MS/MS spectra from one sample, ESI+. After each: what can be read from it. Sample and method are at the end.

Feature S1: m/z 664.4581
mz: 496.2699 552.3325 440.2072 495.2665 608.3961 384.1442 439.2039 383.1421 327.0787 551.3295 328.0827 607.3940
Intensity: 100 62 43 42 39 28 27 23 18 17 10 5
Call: Ion formula probably C42H64O4P+. The selected precursor is its M+1 isotope peak. It comes off at 726 s.

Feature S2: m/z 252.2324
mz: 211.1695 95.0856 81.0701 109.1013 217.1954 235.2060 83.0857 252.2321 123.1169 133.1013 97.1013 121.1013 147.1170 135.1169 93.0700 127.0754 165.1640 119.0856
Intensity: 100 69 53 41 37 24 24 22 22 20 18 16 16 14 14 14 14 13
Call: Ion formula C16H30NO+; adduct and structure open. It comes off at 613 s.
Peak formulas, by exact mass: 81.0701 = C6H9+ (loss of C10H21NO); 83.0857 = C6H11+ (loss of C10H19NO); 93.0700 = C7H9+ (loss of C9H21NO); 95.0856 = C7H11+ (loss of C9H19NO); 97.1013 = C7H13+ (loss of C9H17NO); 109.1013 = C8H13+ (loss of C8H17NO); 119.0856 = C9H11+ (loss of C7H19NO); 121.1013 = C9H13+ (loss of C7H17NO); 123.1169 = C9H15+ (loss of C7H15NO); 133.1013 = C10H13+ (loss of C6H17NO); 135.1169 = C10H15+ (loss of C6H15NO); 165.1640 = C12H21+ (loss of C4H9NO); 217.1954 = C16H25+ (loss of H2O + NH3); 235.2060 = C16H27O+ (loss of NH3); 252.2321 = C16H30NO+ precursor

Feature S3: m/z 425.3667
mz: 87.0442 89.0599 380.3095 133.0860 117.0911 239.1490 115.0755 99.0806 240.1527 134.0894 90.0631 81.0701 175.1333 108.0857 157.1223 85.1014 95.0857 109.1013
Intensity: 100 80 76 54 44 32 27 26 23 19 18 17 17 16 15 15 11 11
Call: [M+NH4]+ of C22H46O6; a weak lead is Laureth-5, CCCCCCCCCCCCOCCOCCOCCOCCOCCO or something close to it. Likely class: Organooxygen compounds. The selected precursor is its M+1 isotope peak. It comes off at 628 s.

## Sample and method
Source given for the study: environmental samples
MS platform: Q Exactive
Preparation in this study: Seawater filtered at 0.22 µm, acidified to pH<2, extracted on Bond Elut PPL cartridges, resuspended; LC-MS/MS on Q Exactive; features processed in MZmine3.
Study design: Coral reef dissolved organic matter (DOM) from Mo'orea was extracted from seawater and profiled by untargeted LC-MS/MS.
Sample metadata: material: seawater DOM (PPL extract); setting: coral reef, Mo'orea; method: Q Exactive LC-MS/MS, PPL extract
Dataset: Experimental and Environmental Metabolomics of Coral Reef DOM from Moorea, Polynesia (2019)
